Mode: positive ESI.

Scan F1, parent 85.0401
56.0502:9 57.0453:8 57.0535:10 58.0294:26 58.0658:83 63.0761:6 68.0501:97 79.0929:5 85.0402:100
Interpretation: Losses from the precursor: HCN to 58.0294. By mass alone: 58.0294 C2H4NO+, 57.0453 C2H5N2+. RT 15.0 min.

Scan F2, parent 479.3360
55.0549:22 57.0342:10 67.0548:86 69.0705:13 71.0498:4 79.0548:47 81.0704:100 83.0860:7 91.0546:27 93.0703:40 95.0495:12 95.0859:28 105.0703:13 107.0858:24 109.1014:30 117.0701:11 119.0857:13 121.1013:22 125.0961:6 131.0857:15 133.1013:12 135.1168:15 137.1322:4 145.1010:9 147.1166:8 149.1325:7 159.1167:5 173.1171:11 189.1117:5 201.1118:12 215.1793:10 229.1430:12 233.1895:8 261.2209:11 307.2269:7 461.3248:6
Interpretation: Tentative composition C28H47O6+. RT 15.0 min.
Fragment ions: 55.0549: C4H7+; 57.0342: C3H5O+; 67.0548: C5H7+; 69.0705: C5H9+; 71.0498: C4H7O+; 79.0548: C6H7+; 81.0704: C6H9+; 83.0860: C6H11+; 91.0546: C7H7+; 93.0703: C7H9+; 95.0495: C6H7O+; 95.0859: C7H11+; 105.0703: C8H9+; 107.0858: C8H11+; 109.1014: C8H13+; 117.0701: C9H9+; 119.0857: C9H11+; 121.1013: C9H13+; 125.0961: C8H13O+; 131.0857: C10H11+; 133.1013: C10H13+; 135.1168: C10H15+; 137.1322: C10H17+; 145.1010: C11H13+; 147.1166: C11H15+; 149.1325: C11H17+; 159.1167: C12H15+; 173.1171: C9H17O3+; 189.1117: C9H17O4+; 201.1118: C10H17O4+; 215.1793: C16H23+; 261.2209: C18H29O+; 307.2269: C19H31O3+

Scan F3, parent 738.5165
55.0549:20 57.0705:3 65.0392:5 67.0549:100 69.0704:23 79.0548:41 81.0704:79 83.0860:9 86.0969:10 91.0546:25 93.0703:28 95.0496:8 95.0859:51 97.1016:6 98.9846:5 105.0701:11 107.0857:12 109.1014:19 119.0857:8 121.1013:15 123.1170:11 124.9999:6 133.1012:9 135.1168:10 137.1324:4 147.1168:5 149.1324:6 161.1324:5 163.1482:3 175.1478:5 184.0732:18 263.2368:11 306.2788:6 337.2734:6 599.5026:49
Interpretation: By mass alone: 161.1324 C12H17+, 149.1324 C11H17+, 135.1168 C10H15+, 133.1012 C10H13+, 123.1170 C9H15+, 121.1013 C9H13+, 119.0857 C9H11+, 109.1014 C8H13+, 107.0857 C8H11+, 105.0701 C8H9+, 97.1016 C7H13+, 95.0859 C7H11+, 95.0496 C6H7O+, 93.0703 C7H9+, 91.0546 C7H7+, 86.0969 C5H12N+, 83.0860 C6H11+, 81.0704 C6H9+, 79.0548 C6H7+, 69.0704 C5H9+, 67.0549 C5H7+, 55.0549 C4H7+. Often a marker: 91.0546 (benzyl or tropylium); isomers are possible. Tentative formulas, best first: C41H72NO10+ 0.17. RT 14.7 min.

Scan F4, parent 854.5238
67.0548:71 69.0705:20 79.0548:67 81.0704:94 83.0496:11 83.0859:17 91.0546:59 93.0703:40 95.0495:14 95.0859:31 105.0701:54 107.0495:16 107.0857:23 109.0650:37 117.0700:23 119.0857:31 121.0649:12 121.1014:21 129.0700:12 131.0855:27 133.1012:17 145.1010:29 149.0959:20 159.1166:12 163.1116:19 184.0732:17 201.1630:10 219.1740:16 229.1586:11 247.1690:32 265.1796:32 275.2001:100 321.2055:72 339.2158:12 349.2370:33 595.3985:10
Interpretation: Tentative composition C45H76NO14+. RT 15.1 min.
Fragment ions: 67.0548: C5H7+; 69.0705: C5H9+; 79.0548: C6H7+; 81.0704: C6H9+; 83.0496: C5H7O+; 83.0859: C6H11+; 91.0546: C7H7+; 93.0703: C7H9+; 95.0495: C6H7O+; 95.0859: C7H11+; 105.0701: C8H9+; 107.0495: C7H7O+; 107.0857: C8H11+; 109.0650: C7H9O+; 117.0700: C9H9+; 119.0857: C9H11+; 121.0649: C8H9O+; 121.1014: C9H13+; 129.0700: C10H9+; 131.0855: C10H11+; 133.1012: C10H13+; 145.1010: C11H13+; 149.0959: C10H13O+; 159.1166: C12H15+; 163.1116: C11H15O+; 184.0732: C9H12O4+•; 219.1740: C15H23O+; 229.1586: C16H21O+; 247.1690: C16H23O2+; 265.1796: C16H25O3+; 321.2055: C19H29O4+; 349.2370: C21H33O4+

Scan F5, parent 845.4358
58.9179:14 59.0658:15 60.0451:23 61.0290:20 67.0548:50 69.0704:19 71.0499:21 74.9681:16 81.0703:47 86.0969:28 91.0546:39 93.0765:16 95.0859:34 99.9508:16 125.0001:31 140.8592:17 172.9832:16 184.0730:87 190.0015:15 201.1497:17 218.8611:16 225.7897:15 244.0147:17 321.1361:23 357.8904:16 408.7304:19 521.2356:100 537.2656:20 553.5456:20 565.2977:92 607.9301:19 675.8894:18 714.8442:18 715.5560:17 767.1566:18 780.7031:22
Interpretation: By mass alone: 95.0859 C7H11+, 91.0546 C7H7+, 86.0969 C5H12N+, 81.0703 C6H9+, 71.0499 C4H7O+, 69.0704 C5H9+, 67.0548 C5H7+, 61.0290 C2H5O2+, 60.0451 C2H6NO+. Often a marker: 91.0546 (benzyl or tropylium); isomers are possible. RT 15.1 min.

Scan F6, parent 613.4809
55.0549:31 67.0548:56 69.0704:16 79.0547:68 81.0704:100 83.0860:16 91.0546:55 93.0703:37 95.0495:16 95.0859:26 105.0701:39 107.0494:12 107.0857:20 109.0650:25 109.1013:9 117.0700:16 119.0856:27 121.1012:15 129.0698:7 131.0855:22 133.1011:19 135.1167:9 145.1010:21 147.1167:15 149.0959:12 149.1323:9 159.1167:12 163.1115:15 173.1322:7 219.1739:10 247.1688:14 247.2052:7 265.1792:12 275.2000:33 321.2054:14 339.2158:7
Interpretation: Tentative composition C39H65O5+. RT 15.1 min.
Fragment ions: 55.0549: C4H7+; 67.0548: C5H7+; 69.0704: C5H9+; 79.0547: C6H7+; 81.0704: C6H9+; 83.0860: C6H11+; 91.0546: C7H7+; 93.0703: C7H9+; 95.0495: C6H7O+; 95.0859: C7H11+; 105.0701: C8H9+; 107.0494: C7H7O+; 107.0857: C8H11+; 109.0650: C7H9O+; 109.1013: C8H13+; 117.0700: C9H9+; 119.0856: C9H11+; 121.1012: C9H13+; 129.0698: C10H9+; 131.0855: C10H11+; 133.1011: C10H13+; 135.1167: C10H15+; 145.1010: C11H13+; 147.1167: C11H15+; 149.0959: C10H13O+; 149.1323: C11H17+; 159.1167: C12H15+; 163.1115: C11H15O+; 173.1322: C13H17+

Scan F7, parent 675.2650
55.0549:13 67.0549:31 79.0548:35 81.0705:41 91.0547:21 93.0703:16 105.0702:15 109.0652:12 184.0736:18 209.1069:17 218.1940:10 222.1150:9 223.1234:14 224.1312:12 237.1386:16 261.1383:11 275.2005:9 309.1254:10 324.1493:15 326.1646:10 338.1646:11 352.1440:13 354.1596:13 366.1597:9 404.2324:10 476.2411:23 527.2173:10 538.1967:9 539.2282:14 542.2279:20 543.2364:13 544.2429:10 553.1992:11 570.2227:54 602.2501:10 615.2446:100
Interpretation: By mass alone: 109.0652 C7H9O+, 105.0702 C8H9+, 93.0703 C7H9+, 91.0547 C7H7+, 81.0705 C6H9+, 79.0548 C6H7+, 67.0549 C5H7+, 55.0549 C4H7+. Often a marker: 91.0547 (benzyl or tropylium); isomers are possible. RT 15.4 min.

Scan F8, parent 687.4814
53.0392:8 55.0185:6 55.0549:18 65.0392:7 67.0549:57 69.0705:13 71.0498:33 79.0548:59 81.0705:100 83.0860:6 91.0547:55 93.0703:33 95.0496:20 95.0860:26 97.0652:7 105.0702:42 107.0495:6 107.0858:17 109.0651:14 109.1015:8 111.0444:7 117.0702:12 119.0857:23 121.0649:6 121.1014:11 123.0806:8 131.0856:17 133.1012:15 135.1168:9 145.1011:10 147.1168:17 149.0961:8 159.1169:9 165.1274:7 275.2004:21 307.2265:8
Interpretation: Tentative formulas, best first: C41H67O8+ 0.83. The first would be C41H66O8 as [M+H]+. If C41H67O8+: main product ions: 307.2265 C19H31O3+, 275.2004 C18H27O2+, 165.1274 C11H17O+, 159.1169 C12H15+, 149.0961 C10H13O+, 147.1168 C11H15+, 145.1011 C11H13+, 135.1168 C10H15+, 133.1012 C10H13+, 131.0856 C10H11+, 123.0806 C8H11O+, 121.1014 C9H13+, 121.0649 C8H9O+, 119.0857 C9H11+, 117.0702 C9H9+, 111.0444 C6H7O2+, 109.1015 C8H13+, 109.0651 C7H9O+, 107.0858 C8H11+, 107.0495 C7H7O+, 105.0702 C8H9+, 97.0652 C6H9O+, 95.0860 C7H11+, 95.0496 C6H7O+, 93.0703 C7H9+, 91.0547 C7H7+, 83.0860 C6H11+, 81.0705 C6H9+, 79.0548 C6H7+, 71.0498 C4H7O+, 69.0705 C5H9+, 67.0549 C5H7+, 65.0392 C5H5+, 55.0549 C4H7+, 55.0185 C3H3O+, 53.0392 C4H5+. RT 15.4 min.

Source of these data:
Organism or sample type: Arabidopsis thaliana
Instrument: Q Exactive
Preparation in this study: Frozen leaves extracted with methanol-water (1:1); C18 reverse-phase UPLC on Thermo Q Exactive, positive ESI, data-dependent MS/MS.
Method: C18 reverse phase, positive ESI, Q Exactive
Treatment: wounding
Material: leaves
Extract: methanol-water (1:1)
Time: 0 h after wounding
Genotype: wild type (Col)
Setting: far-red enriched light
Study: Athaliana WT mutant 0-6h positive mode
